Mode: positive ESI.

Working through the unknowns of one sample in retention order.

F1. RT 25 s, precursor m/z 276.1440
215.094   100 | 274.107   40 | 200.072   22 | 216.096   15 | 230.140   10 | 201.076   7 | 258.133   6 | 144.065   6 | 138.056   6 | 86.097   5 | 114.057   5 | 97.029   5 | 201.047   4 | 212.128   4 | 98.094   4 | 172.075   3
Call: The ion is C12H22NO6+. A better scan would help confirm this. Much of the strong signal is not assigned to this ion.

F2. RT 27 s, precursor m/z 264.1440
200.129   100 = C10H18NO3+ | 152.057   24 | 182.118   22 = C10H16NO2+ | 228.122   21 = C11H18NO4+ | 131.057   20 | 246.131   15 | 201.132   13 | 166.072   13 | 128.107   12 = C7H14NO+ | 136.062   11 | 144.047   10 | 87.033   10 | 120.080   10 = C8H10N+ | 85.029   8 = C4H5O2+ | 135.032   8 | 114.055   7 = C5H8NO2+ | 86.097   6 = C5H12N+ | 122.069   6 | 98.976   6 | 153.044   6 | 99.044   6 = C5H7O2+ | 133.080   5 | 262.147   5 | 186.077   5 = C8H12NO4+ | 150.063   5 | 131.003   4 | 98.060   4 = C5H8NO+ | 198.978   4 | 135.092   4 | 190.071   4 = C7H12NO5+ | 160.062   4 | 184.097   4 = C9H14NO3+ | 244.158   4 | 229.129   4
Call: C11H22NO6+; most likely C11H21NO6 as [M+H]+. No structure assigned. Class: Carboxylic acids and derivatives. A better scan would help confirm this. Estimated probability 0.92.
Chance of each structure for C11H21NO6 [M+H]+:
CC(C)CC(NCC(=O)C(O)C(O)CO)C(=O)O 17%
CC(C)CC(NCC1(O)OCC(O)C1O)C(=O)O (in silico) 15%
something else 68%

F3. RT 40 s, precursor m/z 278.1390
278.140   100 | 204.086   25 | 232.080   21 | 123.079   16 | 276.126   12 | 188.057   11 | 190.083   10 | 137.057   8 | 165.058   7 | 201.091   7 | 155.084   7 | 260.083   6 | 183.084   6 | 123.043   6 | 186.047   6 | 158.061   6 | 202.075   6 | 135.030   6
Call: Ion formula probably C15H20NO4+. Another ion of the same compound would help confirm this.

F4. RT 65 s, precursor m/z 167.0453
122.024   100 = C6H4NO2+ | 94.029   86 = C5H4NO+ | 140.035   66 = C6H6NO3+ | 104.014   61 | 121.039   36 = C6H5N2O+ | 84.959   32 | 78.034   27 = C5H4N+ | 66.035   14 = C4H4N+ | 167.044   8 = C7H7N2O3+ (precursor) | 102.971   6 | 123.028   6 | 92.039   5 | 96.046   5
Call: Tentatively 6-carbamoylpyridine-2-carboxylic acid, NC(=O)c1cccc(C(=O)O)n1 (C7H6N2O3, [M+H]+). Class: Pyridines and derivatives. Estimated probability 0.69.
Chance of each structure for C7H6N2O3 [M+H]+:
6-carbamoylpyridine-2-carboxylic acid, NC(=O)c1cccc(C(=O)O)n1 69%
something else 31%

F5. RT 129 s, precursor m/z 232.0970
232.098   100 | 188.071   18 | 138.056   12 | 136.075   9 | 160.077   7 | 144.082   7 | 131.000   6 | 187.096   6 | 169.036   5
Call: Ion formula probably C13H14NO3+.

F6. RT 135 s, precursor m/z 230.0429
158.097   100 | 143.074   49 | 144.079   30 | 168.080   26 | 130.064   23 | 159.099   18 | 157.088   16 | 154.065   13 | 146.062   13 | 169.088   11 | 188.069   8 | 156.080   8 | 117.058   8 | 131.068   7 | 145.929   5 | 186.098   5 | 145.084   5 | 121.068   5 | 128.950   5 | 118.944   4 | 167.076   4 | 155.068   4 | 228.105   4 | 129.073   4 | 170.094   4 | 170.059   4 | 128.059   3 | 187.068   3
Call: The ion is C10H9NNaO4+. Another ion of the same compound would help confirm this. Much of the strong signal is not assigned to this ion.

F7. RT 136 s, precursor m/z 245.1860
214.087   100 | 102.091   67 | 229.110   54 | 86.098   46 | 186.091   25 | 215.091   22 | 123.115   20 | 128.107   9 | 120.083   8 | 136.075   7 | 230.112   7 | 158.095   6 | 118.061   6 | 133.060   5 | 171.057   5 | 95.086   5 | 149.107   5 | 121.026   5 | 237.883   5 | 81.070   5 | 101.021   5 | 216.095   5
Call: The ion is C12H25N2O3+. A better scan would help confirm this. Much of the strong signal is not assigned to this ion.

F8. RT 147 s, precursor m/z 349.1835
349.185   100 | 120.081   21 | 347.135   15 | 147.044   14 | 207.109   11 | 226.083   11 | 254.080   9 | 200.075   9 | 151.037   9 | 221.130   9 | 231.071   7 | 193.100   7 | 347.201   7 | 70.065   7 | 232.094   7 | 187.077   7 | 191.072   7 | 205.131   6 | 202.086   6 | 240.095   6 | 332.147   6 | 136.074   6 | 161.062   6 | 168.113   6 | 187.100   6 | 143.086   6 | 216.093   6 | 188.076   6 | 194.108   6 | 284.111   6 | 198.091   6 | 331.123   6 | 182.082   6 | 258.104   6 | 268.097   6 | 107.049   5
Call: Small ions: 168.113 C8H14N3O+, 143.086 C11H11+, 120.081 C8H10N+, 107.049 C7H7O+, 70.065 C4H8N+. Commonly read as 120.081 (phenylalanine immonium), 70.065 (proline immonium), though other structures fit.
